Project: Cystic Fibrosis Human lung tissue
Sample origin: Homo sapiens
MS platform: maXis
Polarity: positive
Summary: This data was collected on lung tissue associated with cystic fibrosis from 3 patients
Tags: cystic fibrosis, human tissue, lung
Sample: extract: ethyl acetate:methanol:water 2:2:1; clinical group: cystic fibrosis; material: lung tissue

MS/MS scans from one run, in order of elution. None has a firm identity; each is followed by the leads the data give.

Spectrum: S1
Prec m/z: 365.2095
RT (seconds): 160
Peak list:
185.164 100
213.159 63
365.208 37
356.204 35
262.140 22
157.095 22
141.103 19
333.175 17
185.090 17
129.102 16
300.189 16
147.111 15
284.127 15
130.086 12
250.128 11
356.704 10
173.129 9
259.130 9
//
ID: Unassigned.

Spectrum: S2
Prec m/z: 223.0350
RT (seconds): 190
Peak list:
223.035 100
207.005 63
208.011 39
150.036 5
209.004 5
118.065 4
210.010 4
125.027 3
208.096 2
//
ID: Candidate ion formulas, none certain: C10H11N2S2+ (71% of fragment height); C9H7N2O5+ (55% of fragment height). If right, neutral C10H10N2S2, [M+H]+.

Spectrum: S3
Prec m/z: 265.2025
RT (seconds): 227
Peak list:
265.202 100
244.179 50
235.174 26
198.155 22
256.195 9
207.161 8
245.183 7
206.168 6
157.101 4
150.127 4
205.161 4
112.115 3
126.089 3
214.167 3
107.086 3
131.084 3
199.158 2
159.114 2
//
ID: No confident match or formula.

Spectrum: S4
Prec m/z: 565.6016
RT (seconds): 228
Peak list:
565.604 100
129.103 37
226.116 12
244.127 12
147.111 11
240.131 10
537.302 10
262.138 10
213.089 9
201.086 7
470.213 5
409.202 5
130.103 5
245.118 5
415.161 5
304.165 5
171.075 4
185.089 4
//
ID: No annotation.

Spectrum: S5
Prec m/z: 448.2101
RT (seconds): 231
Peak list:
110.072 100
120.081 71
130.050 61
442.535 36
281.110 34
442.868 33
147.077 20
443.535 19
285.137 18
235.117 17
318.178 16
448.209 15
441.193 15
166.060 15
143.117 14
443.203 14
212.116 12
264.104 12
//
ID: No annotation.

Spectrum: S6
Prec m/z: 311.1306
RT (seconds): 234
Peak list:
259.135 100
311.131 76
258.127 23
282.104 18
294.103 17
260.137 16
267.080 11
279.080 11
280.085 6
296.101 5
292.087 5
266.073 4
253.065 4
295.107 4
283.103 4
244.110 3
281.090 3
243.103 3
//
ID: Likely Desloratadine, Clc1ccc2c(c1)CCc1cccnc1C2=C1CCNCC1 (C19H19ClN2, [M+H]+). Estimated probability 0.83.
Ranked candidates for C19H19ClN2 [M+H]+: Desloratadine, Clc1ccc2c(c1)CCc1cccnc1C2=C1CCNCC1, p=83% | Clc1ccc2c(c1)CCc1ccncc1C2=C1CCNCC1, p=4% | something else, p=13%

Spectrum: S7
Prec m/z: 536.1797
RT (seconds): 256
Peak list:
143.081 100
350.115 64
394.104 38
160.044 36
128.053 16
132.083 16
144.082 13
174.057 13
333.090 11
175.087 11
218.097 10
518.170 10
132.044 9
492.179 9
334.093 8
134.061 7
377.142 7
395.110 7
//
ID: Likely CCN1CCN(C(=O)NC(C(=O)NC(C(=O)O)C2NC(C(=O)O)C(C)(C)S2)c2ccccc2)C(=O)C1=O or a close isomer (C23H29N5O8S, [M+H]+). Likely class: Carboxylic acids and derivatives. Estimated probability 0.74.
Ranked candidates for C23H29N5O8S [M+H]+: CCN1CCN(C(=O)NC(C(=O)NC(C(=O)O)C2NC(C(=O)O)C(C)(C)S2)c2ccccc2)C(=O)C1=O, p=74% | something else, p=26%

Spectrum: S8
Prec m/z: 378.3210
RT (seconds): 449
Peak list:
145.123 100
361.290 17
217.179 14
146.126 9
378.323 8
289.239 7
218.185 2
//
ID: Tentatively 1,6,11,16,21-pentaoxacyclopentacosane, C1CCOCCCCOCCCCOCCCCOCCCCOC1 (C20H40O5, [M+NH4]+). Estimated probability 0.55.
Ranked candidates: 1,6,11,16,21-pentaoxacyclopentacosane, C1CCOCCCCOCCCCOCCCCOCCCCOC1 as [M+NH4]+, p=55% | 4-[4-[4-[4-(4-aminobutoxy)butoxy]butoxy]butoxy]butan-1-ol, NCCCCOCCCCOCCCCOCCCCOCCCCO as [M+H]+, p=4% | something else, p=41%

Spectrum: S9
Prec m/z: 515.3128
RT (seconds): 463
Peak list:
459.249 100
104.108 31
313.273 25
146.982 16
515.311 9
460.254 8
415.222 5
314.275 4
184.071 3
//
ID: Precursor loses C4H8 to 459.249.

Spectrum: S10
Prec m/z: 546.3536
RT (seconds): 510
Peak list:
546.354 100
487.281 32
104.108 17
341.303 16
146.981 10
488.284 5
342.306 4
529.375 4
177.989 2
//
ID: A weak lead: LPC 18:0, C26H54NO7P, [M+Na]+. Estimated probability 0.53.

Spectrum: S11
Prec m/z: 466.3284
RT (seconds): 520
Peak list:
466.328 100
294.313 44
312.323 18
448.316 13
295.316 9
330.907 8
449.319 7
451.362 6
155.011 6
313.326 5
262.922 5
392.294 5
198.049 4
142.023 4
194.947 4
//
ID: Likely formula C23H48NO6P ([M+H]+, ion C23H49NO6P+). A better scan would help confirm this. Estimated probability 0.90.

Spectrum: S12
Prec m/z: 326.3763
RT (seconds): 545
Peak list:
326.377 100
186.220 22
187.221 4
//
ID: [M]+ of C22H48N: Didecyl-dimethylammonium, CCCCCCCCCC[N+](C)(C)CCCCCCCCCC, or an isomer much like it. Likely class: Organonitrogen compounds. Estimated probability 0.96.
Ranked candidates for C22H48N [M]+: Didecyl-dimethylammonium, CCCCCCCCCC[N+](C)(C)CCCCCCCCCC, p=96% | something else, p=4%

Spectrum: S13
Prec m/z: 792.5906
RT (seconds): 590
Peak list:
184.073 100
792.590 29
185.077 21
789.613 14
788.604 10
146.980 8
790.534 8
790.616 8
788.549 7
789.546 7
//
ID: Likely formula C46H82NO7P ([M+H]+, ion C46H83NO7P+). Likely class: Glycerophospholipids. Estimated probability 0.87.

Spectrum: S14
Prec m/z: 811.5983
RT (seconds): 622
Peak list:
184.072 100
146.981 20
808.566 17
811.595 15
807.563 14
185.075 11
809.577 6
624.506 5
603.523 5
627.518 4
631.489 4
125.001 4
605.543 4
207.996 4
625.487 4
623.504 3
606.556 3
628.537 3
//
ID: A weak lead: PC 38:4, C46H84NO8P, [M+H]+. The selected precursor is its M+1 isotope peak. Estimated probability 0.61.

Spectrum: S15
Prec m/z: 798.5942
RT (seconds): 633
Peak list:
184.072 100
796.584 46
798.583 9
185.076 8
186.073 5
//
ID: Best ion formula, uncertain: C45H83NO8P+.

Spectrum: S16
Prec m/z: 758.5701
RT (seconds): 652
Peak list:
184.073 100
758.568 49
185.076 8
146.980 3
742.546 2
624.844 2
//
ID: Likely formula C42H80NO8P ([M+H]+, ion C42H81NO8P+). Likely class: Glycerophospholipids. Estimated probability 0.80.

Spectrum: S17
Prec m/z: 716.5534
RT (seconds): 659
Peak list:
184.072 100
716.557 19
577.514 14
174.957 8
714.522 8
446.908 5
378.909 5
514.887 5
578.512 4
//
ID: Likely formula C40H78NO7P ([M+H]+, ion C40H79NO7P+). Likely class: Glycerophospholipids. Estimated probability 0.83.

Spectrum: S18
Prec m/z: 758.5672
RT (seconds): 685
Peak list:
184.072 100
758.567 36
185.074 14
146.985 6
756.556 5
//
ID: Likely formula C42H80NO8P ([M+H]+, ion C42H81NO8P+). Likely class: Glycerophospholipids. Estimated probability 0.88.

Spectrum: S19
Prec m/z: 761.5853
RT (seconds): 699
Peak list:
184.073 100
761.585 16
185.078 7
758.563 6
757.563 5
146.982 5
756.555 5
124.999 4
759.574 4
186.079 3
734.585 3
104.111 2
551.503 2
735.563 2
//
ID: Likely the lipid PC 34:1 (C42H82NO8P, [M+H]+). The selected precursor is its M+1 isotope peak. Estimated probability 0.81.

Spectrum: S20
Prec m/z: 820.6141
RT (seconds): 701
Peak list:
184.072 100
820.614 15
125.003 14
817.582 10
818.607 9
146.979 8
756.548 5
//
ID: Best ion formula, uncertain: C48H87NO7P+. A better scan would help confirm this. Estimated probability 0.58.

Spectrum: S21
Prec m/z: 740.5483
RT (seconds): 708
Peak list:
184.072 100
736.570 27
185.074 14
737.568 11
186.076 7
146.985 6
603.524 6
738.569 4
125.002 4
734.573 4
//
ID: A weak lead: PC O-34:5, C42H76NO7P, [M+H]+. The selected precursor is its M+2 isotope peak. Estimated probability 0.63.

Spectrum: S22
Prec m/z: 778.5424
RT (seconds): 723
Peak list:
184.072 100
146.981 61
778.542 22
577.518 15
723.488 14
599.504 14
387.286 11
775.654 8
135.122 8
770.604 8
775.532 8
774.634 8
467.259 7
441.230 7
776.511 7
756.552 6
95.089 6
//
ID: Likely formula C44H76NO8P ([M+H]+, ion C44H77NO8P+). Likely class: Glycerophospholipids. A better scan would help confirm this. Estimated probability 0.81.

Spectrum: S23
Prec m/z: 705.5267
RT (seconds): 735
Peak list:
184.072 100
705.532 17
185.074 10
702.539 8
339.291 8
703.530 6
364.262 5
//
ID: Likely the lipid PC 30:1 (C38H74NO8P, [M+H]+). The selected precursor is its M+1 isotope peak. Estimated probability 0.84.

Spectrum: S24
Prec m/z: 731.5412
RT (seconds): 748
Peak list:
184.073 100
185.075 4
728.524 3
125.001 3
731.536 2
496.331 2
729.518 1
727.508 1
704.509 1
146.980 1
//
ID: Ion formula C40H77NO8P+; adduct and structure open. Likely class: Glycerophospholipids. The selected precursor is its M+1 isotope peak. Estimated probability 0.90.

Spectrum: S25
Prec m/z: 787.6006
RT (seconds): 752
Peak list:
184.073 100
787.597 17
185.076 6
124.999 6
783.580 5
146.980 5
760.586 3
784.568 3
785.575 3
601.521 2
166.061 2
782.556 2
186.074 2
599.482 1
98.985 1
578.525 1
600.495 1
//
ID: Ion formula C44H85NO8P+; adduct and structure open. Likely class: Glycerophospholipids. The selected precursor is its M+1 isotope peak. Estimated probability 0.93.
